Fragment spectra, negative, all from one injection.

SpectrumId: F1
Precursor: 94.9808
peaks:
  - [76.9699, 1500, "CHO2S-"]
  - [79.9573, 9497]
  - [83.9854, 570]
  - [94.9808, 10000, "CH3O3S- (precursor)"]
ID: [M-H]- of CH4O3S; best candidate, uncertain: Methanesulfonic acid, CS(=O)(=O)O. Class: Organic sulfonic acids and derivatives. (p = 0.60) The spectrum may be mixed. Eluted at 5.9 min. Collision energy 57.
Chance of each structure for CH4O3S [M-H]-: Methanesulfonic acid, CS(=O)(=O)O 0.60 | methanesulfinoperoxoic acid, CS(=O)OO 0.08 | C=S(=O)(O)O 0.04 | something else 0.28

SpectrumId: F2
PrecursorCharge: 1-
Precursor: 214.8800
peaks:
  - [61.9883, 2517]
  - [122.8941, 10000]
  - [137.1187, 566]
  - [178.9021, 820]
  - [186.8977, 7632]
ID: Likely inorganic or metal-containing ion. (p = 0.80). Eluted at 6.5 min. Collision energy 57.

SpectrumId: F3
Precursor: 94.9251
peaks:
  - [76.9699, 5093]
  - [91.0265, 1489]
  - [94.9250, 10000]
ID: Likely inorganic or metal-containing ion. (p = 0.80). Eluted at 6.6 min. Collision energy 57.

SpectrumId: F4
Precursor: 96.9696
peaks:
  - [78.9590, 10000, "O3P-"]
  - [96.9695, 949, "H2O4P- (precursor)"]
ID: Ion formula probably H2O4P-. Possibly formed in the source. (p = 0.90). Eluted at 5.9 min. Collision energy 57.

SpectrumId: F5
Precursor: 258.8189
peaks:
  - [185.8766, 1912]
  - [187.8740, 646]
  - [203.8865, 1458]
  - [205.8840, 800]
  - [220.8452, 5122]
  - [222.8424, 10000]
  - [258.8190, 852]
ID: Likely inorganic or metal-containing ion. (p = 0.80). Eluted at 6.7 min. Collision energy 57.

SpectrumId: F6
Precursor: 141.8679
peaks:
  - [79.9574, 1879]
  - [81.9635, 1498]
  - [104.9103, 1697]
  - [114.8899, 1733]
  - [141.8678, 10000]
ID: Likely inorganic or metal-containing ion. (p = 0.65) The spectrum may be mixed. Eluted at 5.8 min. Collision energy 57.

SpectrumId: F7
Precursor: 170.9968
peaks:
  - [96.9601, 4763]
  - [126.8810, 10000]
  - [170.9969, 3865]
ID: The ion is C3H7O6S-. Much of the strong signal is not assigned to this ion. The spectrum may be mixed. Eluted at 6.2 min. Collision energy 57.

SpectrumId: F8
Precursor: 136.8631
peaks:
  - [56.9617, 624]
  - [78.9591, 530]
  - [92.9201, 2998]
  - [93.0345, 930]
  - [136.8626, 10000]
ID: Likely inorganic or metal-containing ion. This scan alone may not settle the call. (p = 0.78) The spectrum may be mixed. Eluted at 6.6 min. Collision energy 57.

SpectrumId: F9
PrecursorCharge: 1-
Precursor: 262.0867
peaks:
  - [79.9574, 5649]
  - [190.0419, 3835]
  - [205.0645, 518, "C7H13N2O3S-"]
  - [235.0759, 10000, "C8H15N2O4S-"]
  - [243.8814, 1148]
  - [262.0863, 847, "C9H16N3O4S- (precursor)"]
ID: Likely formula C9H17N3O4S ([M-H]-, ion C9H16N3O4S-). (p = 0.71). Eluted at 6.0 min. Collision energy 57.

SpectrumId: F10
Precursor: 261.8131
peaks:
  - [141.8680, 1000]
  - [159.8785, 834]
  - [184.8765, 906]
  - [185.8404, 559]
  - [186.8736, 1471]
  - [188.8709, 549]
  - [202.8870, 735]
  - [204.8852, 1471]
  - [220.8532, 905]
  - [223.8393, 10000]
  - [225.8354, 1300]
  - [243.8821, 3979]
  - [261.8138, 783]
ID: Likely inorganic or metal-containing ion. (p = 0.80). Eluted at 6.7 min. Collision energy 57.

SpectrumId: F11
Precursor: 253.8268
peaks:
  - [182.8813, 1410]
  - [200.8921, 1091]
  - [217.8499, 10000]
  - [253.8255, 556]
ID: Likely inorganic or metal-containing ion. (p = 0.80). Eluted at 6.7 min. Collision energy 57.

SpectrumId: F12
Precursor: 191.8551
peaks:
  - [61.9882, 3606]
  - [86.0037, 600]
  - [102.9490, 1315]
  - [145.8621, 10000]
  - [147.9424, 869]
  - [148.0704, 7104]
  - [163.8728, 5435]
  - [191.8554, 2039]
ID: Likely inorganic or metal-containing ion. (p = 0.80). Eluted at 6.2 min. Collision energy 57.

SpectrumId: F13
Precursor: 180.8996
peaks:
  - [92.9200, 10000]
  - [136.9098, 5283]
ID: Likely inorganic or metal-containing ion. This scan alone may not settle the call. (p = 0.78). Eluted at 5.9 min. Collision energy 57.

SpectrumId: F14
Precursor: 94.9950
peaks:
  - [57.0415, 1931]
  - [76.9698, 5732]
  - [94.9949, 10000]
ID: Likely inorganic or metal-containing ion. This scan alone may not settle the call. (p = 0.78). Eluted at 5.7 min. Collision energy 57.

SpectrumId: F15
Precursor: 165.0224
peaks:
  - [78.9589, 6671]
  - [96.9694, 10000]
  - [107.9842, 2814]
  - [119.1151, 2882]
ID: Likely inorganic or metal-containing ion. (p = 0.65) The spectrum may be mixed. Eluted at 6.4 min. Collision energy 57.

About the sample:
Instrument: Thermo Q Exactive HF hybrid Orbitrap
Run type: blank
Dataset: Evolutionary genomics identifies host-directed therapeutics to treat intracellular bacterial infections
